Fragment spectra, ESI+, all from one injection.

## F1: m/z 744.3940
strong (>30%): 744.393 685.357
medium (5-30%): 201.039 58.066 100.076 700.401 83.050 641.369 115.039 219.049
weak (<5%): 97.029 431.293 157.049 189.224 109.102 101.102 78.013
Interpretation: Candidate ion formulas, none certain: C33H63NO15P+ 0.26. Low-mass fragments fit 115.039 C5H7O3+, 109.102 C8H13+, 100.076 C5H10NO+, 97.029 C5H5O2+, 83.050 C5H7O+, 58.066 C3H8N+. RT = 7.1 min

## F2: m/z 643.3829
strong (>30%): 583.362 [C33H52NaO7+ (C2H4O2 lost)]
medium (5-30%): 433.309 [C28H42NaO2+] 643.380 [precursor] 73.029 [C3H5O2+] 451.319 415.299 [C28H40NaO+] 493.330 107.086 [C8H11+] 177.127 [C12H17O+] 475.321 159.117 [C12H15+] 95.086 [C7H11+] 225.163 [C17H21+] 149.096 [C10H13O+] 83.050 [C5H7O+] 565.350 241.195 [C18H25+] 243.174 [C17H23O+]
Interpretation: Ion formula probably C35H56NaO9+. A better scan would help confirm this. Estimated probability 0.72. RT = 7.1 min.
Structure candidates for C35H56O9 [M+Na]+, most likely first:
- CC(=O)OC1CC2C3(C)CCC(OC(=O)CC(=O)O)C(C)(C)C3CCC2(C)C2(C)CCC(O)(C3(C)CCC(C(C)(C)O)O3)C12: 0.15
- other: 0.85

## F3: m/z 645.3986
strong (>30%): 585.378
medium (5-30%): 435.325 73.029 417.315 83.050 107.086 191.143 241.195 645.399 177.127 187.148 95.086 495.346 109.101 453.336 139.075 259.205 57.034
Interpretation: Candidate ion formulas, none certain: C37H57O9+ 0.54. The first would be C37H56O9 as [M+H]+. If C37H57O9+: fragment formulas: 585.378 C35H53O7+, 495.346 C32H47O4+, 453.336 C30H45O3+, 435.325 C30H43O2+, 417.315 C30H41O+, 259.205 C18H27O+, 241.195 C18H25+, 191.143 C13H19O+, 187.148 C14H19+, 177.127 C12H17O+, 139.075 C8H11O2+, 109.101 C8H13+, 107.086 C8H11+, 95.086 C7H11+, 83.050 C5H7O+, 73.029 C3H5O2+, 57.034 C3H5O+. Mass differences fit C2H4O2 to 585.378. RT = 7.1 min

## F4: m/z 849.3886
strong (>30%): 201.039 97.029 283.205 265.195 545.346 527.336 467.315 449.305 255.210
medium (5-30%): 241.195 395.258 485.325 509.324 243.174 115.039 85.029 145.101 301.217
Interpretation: Low-mass fragments fit 145.101 C11H13+, 115.039 C5H7O3+, 97.029 C5H5O2+, 85.029 C4H5O2+. RT = 7.2 min

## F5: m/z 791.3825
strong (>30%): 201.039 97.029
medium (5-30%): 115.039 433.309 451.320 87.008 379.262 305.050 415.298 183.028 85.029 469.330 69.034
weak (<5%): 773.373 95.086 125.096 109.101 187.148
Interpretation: Low-mass fragments fit 115.039 C5H7O3+, 97.029 C5H5O2+, 87.008 C3H3O3+, 85.029 C4H5O2+, 69.034 C4H5O+. RT = 7.2 min

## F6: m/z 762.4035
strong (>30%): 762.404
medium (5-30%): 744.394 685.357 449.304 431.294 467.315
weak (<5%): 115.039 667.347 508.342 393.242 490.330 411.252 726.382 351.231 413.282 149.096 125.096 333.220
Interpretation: Mass differences fit H2O to 744.394, 2 H2O to 726.382. Low-mass fragments fit 115.039 C5H7O3+. RT = 7.2 min

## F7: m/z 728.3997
strong (>30%): 201.039 [C8H9O6+] 219.050 [C8H11O7+] 728.395 [precursor] 115.039 [C5H7O3+]
medium (5-30%): 149.096 [C10H13O+] 687.374 [C38H55O11+ (C2H3N lost)] 97.029 [C5H5O2+] 451.319 [C30H43O3+] 85.029 [C4H5O2+] 433.311 [C30H41O2+] 669.362 [C38H53O10+ (C2H5NO lost)] 100.076 [C5H10NO+] 105.019 [C3H5O4+] 58.066 [C3H8N+] 251.179 [C19H23+] 87.008 [C3H3O3+] 415.300 [C30H39O+] 492.346
Interpretation: Ion formula probably C40H58NO11+. Another ion of the same compound would help confirm this. Estimated probability 0.70. RT = 7.3 min

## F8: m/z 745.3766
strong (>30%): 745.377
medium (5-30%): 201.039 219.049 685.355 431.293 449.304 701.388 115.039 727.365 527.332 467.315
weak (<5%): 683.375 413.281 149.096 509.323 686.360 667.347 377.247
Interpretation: Candidate ion formulas, none certain: C42H51F2N4O6+ 0.78. The first would be C42H50F2N4O6 as [M+H]+. If C42H51F2N4O6+: fragment formulas: 727.365 C42H49F2N4O5+, 701.388 C41H51F2N4O4+, 685.355 C40H47F2N4O4+, 683.375 C41H49F2N4O3+, 201.039 C8H9O6+, 149.096 C10H13O+, 115.039 C5H7O3+. Mass differences fit H2O to 727.365, CO2 to 701.388, C2H4O2 to 685.355. RT = 7.3 min

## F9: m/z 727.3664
strong (>30%): 201.039 [C8H9O6+] 727.365 [precursor] 115.039 [C5H7O3+] 431.293 219.050 [C8H11O7+] 509.323 [C30H46NaO5+] 97.029 [C5H5O2+]
medium (5-30%): 491.314 449.305 85.029 [C4H5O2+] 667.345 [C36H52NaO10+ (C2H4O2 lost)] 683.375 [C37H56NaO10+ (CO2 lost)] 249.163 377.249 [C26H33O2+] 413.282 [C28H38NaO+] 709.352 149.132 [C11H17+] 105.018 [C3H5O4+]
Interpretation: Ion formula probably C38H56NaO12+. Another ion of the same compound would help confirm this. Estimated probability 0.75. RT = 7.3 min

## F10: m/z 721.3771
strong (>30%): 201.039 [C8H9O6+] 219.050 [C8H11O7+] 449.304 [C30H41O3+] 467.315 [C30H43O4+] 115.039 [C5H7O3+] 431.293 [C30H39O2+] 85.029 [C4H5O2+]
medium (5-30%): 97.029 [C5H5O2+] 485.325 [C30H45O5+] 95.086 [C7H11+] 377.247 [C26H33O2+] 395.259 [C26H35O3+] 171.028 [C7H7O5+] 105.018 [C3H5O4+] 685.353 413.281 87.008 [C3H3O3+] 421.308
Interpretation: Ion formula probably C38H57O13+. Estimated probability 0.64. RT = 7.3 min

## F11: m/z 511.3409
strong (>30%): 451.320 [C30H43O3+ (C2H4O2 lost)]
medium (5-30%): 511.341 [precursor] 433.309 [C30H41O2+ (C2H6O3 lost)] 259.205 [C18H27O+] 193.122 [C12H17O2+] 107.086 [C8H11+] 149.096 [C10H13O+] 83.050 [C5H7O+]
weak (<5%): 109.101 [C8H13+] 493.331 [C32H45O4+ (H2O lost)] 415.299 [C30H39O+ (C2H8O4 lost)] 95.086 [C7H11+] 81.070 177.127 109.065 133.101 335.235 125.096
Interpretation: Ion formula C32H47O5+; adduct and structure open. A better scan would help confirm this. Estimated probability 0.97. RT = 7.3 min

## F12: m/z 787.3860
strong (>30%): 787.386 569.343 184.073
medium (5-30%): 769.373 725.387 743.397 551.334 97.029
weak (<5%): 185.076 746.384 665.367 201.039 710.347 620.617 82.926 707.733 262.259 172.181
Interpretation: Mass differences fit CO2 to 743.397. Low-mass fragments fit 172.181 C9H22N3+, 97.029 C5H5O2+. RT = 7.3 min

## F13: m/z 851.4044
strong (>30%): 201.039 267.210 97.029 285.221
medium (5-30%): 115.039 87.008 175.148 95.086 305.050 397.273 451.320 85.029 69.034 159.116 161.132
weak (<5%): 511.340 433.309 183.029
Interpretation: Low-mass fragments fit 161.132 C12H17+, 159.116 C12H15+, 115.039 C5H7O3+, 97.029 C5H5O2+, 95.086 C7H11+, 87.008 C3H3O3+, 85.029 C4H5O2+, 69.034 C4H5O+. RT = 7.4 min

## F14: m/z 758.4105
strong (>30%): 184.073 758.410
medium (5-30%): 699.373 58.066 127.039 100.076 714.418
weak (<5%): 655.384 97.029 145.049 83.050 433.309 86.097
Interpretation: Candidate ion formulas, none certain: C41H60NO12+ 0.44. Low-mass fragments fit 100.076 C5H10NO+, 58.066 C3H8N+. RT = 7.4 min

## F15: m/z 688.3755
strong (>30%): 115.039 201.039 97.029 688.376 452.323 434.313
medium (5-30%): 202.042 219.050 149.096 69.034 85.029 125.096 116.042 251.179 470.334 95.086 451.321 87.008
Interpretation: Ion formula probably C38H55O11+. The selected precursor is its M+1 isotope peak. Estimated probability 0.73. RT = 7.4 min

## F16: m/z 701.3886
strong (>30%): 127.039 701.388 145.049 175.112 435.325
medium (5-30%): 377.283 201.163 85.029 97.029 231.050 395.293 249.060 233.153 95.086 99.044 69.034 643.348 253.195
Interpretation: Candidate ion formulas, none certain: C39H57O11+ 0.63; C32H62O14P+ 0.14. The first would be C39H56O11 as [M+H]+. If C39H57O11+: assigned ions: 643.348 C36H51O10+, 435.325 C30H43O2+, 395.293 C27H39O2+, 377.283 C27H37O+, 253.195 C19H25+, 249.060 C9H13O8+, 233.153 C15H21O2+, 231.050 C9H11O7+, 201.163 C15H21+, 175.112 C12H15O+, 145.049 C6H9O4+, 127.039 C6H7O3+, 99.044 C5H7O2+, 97.029 C5H5O2+, 95.086 C7H11+, 85.029 C4H5O2+, 69.034 C4H5O+. Mass differences fit C12H20O10 to 377.283. RT = 7.5 min

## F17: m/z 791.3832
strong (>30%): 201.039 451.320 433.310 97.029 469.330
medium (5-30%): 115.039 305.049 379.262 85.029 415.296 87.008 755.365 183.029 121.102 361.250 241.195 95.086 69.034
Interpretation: Low-mass fragments fit 115.039 C5H7O3+, 97.029 C5H5O2+, 95.086 C7H11+, 87.008 C3H3O3+, 85.029 C4H5O2+, 69.034 C4H5O+. RT = 7.6 min

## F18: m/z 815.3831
strong (>30%): 201.039 [C8H9O6+] 97.029 [C5H5O2+]
medium (5-30%): 115.039 [C5H7O3+] 433.310 [C30H41O2+] 755.363 [C41H55O13+ (C2H4O2 lost)] 415.299 [C30H39O+] 493.331 [C32H45O4+] 107.086 [C8H11+] 87.008 [C3H3O3+] 475.321 [C32H43O3+] 149.096 [C10H13O+] 815.385 [precursor] 109.101 [C8H13+] 69.034 [C4H5O+]
weak (<5%): 85.029 [C4H5O2+] 183.028 [C8H7O5+] 737.353 [C41H53O12+ (C2H6O3 lost)] 157.049 [C7H9O4+]
Interpretation: Ion formula probably C43H59O15+. Another ion of the same compound would help confirm this. Estimated probability 0.80. RT = 7.6 min

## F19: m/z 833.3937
strong (>30%): 201.039 [C8H9O6+] 97.029 [C5H5O2+]
medium (5-30%): 115.039 [C5H7O3+] 433.310 [C30H41O2+] 379.262 [C26H35O2+] 415.299 [C30H39O+] 493.331 [C32H45O4+] 451.320 [C30H43O3+] 511.341 [C32H47O5+] 149.096 [C10H13O+] 397.274 [C26H37O3+] 87.008 [C3H3O3+] 361.252 [C26H33O+] 755.362 [C41H55O13+ (C2H6O3 lost)] 85.029 [C4H5O2+] 183.029 [C8H7O5+] 107.086 [C8H11+] 305.049 [C11H13O10+]
Interpretation: C43H61O16+; most likely C43H60O16 as [M+H]+. No structure assigned. Estimated probability 0.85. RT = 7.6 min

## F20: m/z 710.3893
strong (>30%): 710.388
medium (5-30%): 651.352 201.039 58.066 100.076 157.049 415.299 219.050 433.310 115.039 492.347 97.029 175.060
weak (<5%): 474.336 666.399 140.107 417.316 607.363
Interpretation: Candidate ion formulas, none certain: C40H56NO10+ 0.43; C33H61NO13P+ 0.15. Mass differences fit CO2 to 666.399. Low-mass fragments fit 115.039 C5H7O3+, 100.076 C5H10NO+, 97.029 C5H5O2+, 58.066 C3H8N+. RT = 7.7 min

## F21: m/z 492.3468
strong (>30%): 492.347 [precursor] 433.309 [C30H41O2+ (C2H5NO lost)]
medium (5-30%): 335.237 [C24H31O+] 58.066 [C3H8N+] 100.076 [C5H10NO+]
weak (<5%): 415.298 [C30H39O+ (C2H7NO2 lost)] 83.049 [C5H7O+] 451.321 [C30H43O3+ (C2H3N lost)] 109.101 [C8H13+] 317.226 [C24H29+] 379.262 [C26H35O2+] 95.086 [C7H11+] 125.096 149.096 [C10H13O+] 359.239 397.285 81.070 333.222
Interpretation: Ion formula probably C32H46NO3+. Estimated probability 0.56. RT = 7.7 min

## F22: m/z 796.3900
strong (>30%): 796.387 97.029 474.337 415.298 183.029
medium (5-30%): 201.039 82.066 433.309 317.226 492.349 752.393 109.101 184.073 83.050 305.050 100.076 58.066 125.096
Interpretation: Low-mass fragments fit 109.101 C8H13+, 100.076 C5H10NO+, 97.029 C5H5O2+, 83.050 C5H7O+, 82.066 C5H8N+, 58.066 C3H8N+. RT = 7.7 min

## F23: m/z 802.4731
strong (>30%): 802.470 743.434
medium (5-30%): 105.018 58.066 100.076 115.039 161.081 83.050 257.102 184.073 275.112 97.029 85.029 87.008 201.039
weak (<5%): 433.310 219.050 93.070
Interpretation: Low-mass fragments fit 115.039 C5H7O3+, 105.018 C3H5O4+, 100.076 C5H10NO+, 97.029 C5H5O2+, 93.070 C7H9+, 87.008 C3H3O3+, 85.029 C4H5O2+, 83.050 C5H7O+, 58.066 C3H8N+. RT = 7.8 min

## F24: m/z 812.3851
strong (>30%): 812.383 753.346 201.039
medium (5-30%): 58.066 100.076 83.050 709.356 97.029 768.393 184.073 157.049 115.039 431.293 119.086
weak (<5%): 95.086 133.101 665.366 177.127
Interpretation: Mass differences fit CO2 to 768.393. Low-mass fragments fit 133.101 C10H13+, 119.086 C9H11+, 115.039 C5H7O3+, 100.076 C5H10NO+, 97.029 C5H5O2+, 95.086 C7H11+, 83.050 C5H7O+, 58.066 C3H8N+. RT = 8.0 min

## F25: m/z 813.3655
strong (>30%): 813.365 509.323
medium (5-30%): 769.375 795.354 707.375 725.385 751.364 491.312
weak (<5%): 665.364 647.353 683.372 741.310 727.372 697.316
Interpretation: Mass differences fit H2O to 795.354, CO2 to 769.375. RT = 8.2 min

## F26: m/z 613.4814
strong (>30%): 613.483 [precursor]
medium (5-30%): 385.271 335.257 [C21H35O3+] 595.470 [C39H63O4+ (H2O lost)] 95.086 [C7H11+] 261.221 [C18H29O+] 81.070 [C6H9+] 109.101 [C8H13+] 337.273 [C21H37O3+] 259.206 [C18H27O+] 121.101 135.117 [C10H15+] 133.101 [C10H13+] 123.117 [C9H15+] 333.242 [C21H33O3+] 147.117 [C11H15+] 159.117 [C12H15+] 67.055 [C5H7+]
Interpretation: Ion formula C39H65O5+; adduct and structure open. Likely class: Glycerolipids. Estimated probability 1.00. RT = 8.4 min

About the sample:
Organism or sample type: Actaea racemosa
MS platform: Orbitrap Fusion
Sample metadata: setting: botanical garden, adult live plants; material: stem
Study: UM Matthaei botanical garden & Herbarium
Tags: Plant peptides
